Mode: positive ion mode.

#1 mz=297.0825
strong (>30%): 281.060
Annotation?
Reads as siloxane background ion. A better scan would help confirm this. Retention 37.5 min. Collision energy 35.

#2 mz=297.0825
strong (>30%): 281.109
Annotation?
Reads as siloxane background ion. A better scan would help confirm this. Retention 38.4 min. Collision energy 35.

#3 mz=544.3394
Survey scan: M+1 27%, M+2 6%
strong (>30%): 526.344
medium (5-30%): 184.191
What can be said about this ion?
Ion formula probably C28H51NO7P+. A better scan would help confirm this. Some main peaks are unassigned, so the spectrum may be mixed. Retention 40.2 min. Collision energy 35.

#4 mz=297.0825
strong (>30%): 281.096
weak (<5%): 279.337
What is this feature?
Reads as siloxane background ion. A better scan would help confirm this. Retention 38.4 min. Collision energy 35.

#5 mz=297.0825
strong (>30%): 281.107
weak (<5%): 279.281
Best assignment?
Reads as siloxane background ion. A better scan would help confirm this. Retention 38.5 min. Collision energy 35.

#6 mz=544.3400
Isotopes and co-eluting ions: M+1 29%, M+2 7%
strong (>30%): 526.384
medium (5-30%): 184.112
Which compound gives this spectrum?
Ion formula probably C28H51NO7P+. A better scan would help confirm this. Some main peaks are unassigned, so the spectrum may be mixed. Retention 40.3 min. Collision energy 35.

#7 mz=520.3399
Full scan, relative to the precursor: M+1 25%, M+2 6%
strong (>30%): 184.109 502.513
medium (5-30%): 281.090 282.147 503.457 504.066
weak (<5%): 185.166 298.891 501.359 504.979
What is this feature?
Ion formula probably C26H51NO7P+. A better scan would help confirm this. Retention 39.6 min. Collision energy 35.

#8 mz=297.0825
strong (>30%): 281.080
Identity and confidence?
Reads as siloxane background ion. A better scan would help confirm this. Retention 36.3 min. Collision energy 35.

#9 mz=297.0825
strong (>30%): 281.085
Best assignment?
Reads as siloxane background ion. A better scan would help confirm this. Retention 38.3 min. Collision energy 35.

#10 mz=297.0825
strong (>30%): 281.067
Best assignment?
Reads as siloxane background ion. A better scan would help confirm this. Retention 37.6 min. Collision energy 35.

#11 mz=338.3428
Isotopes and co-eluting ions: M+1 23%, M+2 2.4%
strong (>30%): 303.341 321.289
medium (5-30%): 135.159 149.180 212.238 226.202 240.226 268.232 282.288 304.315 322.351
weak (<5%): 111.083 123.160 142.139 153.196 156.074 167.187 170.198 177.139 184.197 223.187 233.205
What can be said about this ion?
Ion formula probably C22H44NO+. A better scan would help confirm this. Some main peaks are unassigned, so the spectrum may be mixed. Retention 47.9 min. Collision energy 35.

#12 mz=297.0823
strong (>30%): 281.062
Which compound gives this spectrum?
Reads as siloxane background ion. A better scan would help confirm this. Retention 36.4 min. Collision energy 35.

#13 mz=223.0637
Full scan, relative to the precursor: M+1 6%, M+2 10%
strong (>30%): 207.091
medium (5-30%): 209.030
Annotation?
Reads as siloxane background ion. A better scan would help confirm this. Retention 37.4 min. Collision energy 35.

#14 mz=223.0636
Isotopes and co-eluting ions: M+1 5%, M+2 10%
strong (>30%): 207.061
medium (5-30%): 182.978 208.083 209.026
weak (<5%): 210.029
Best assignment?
Reads as siloxane background ion. A better scan would help confirm this. Retention 37.6 min. Collision energy 35.

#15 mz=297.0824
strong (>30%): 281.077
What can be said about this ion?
Reads as siloxane background ion. A better scan would help confirm this. Retention 37.6 min. Collision energy 35.

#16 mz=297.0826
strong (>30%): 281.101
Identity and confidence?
Reads as siloxane background ion. A better scan would help confirm this. Retention 38.2 min. Collision energy 35.

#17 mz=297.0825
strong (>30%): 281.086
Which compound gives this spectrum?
Reads as siloxane background ion. A better scan would help confirm this. Retention 36.4 min. Collision energy 35.

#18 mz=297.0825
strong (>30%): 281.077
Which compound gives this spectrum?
Reads as siloxane background ion. A better scan would help confirm this. Retention 37.5 min. Collision energy 35.

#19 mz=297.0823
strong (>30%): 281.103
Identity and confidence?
Reads as siloxane background ion. A better scan would help confirm this. Retention 38.4 min. Collision energy 35.

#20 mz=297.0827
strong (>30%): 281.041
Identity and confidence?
Reads as siloxane background ion. A better scan would help confirm this. Retention 38.5 min. Collision energy 35.

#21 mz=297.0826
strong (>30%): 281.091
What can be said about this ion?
Reads as siloxane background ion. A better scan would help confirm this. Retention 38.3 min. Collision energy 35.

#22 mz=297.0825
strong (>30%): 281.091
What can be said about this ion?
Reads as siloxane background ion. A better scan would help confirm this. Retention 38.2 min. Collision energy 35.

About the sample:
Listed for the study as a whole: Physcomitrium patens, blank sample
Mass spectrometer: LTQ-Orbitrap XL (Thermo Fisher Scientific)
Sample: strain: Gransden; tissue: gametophore; treatment: 18O treatment
Title: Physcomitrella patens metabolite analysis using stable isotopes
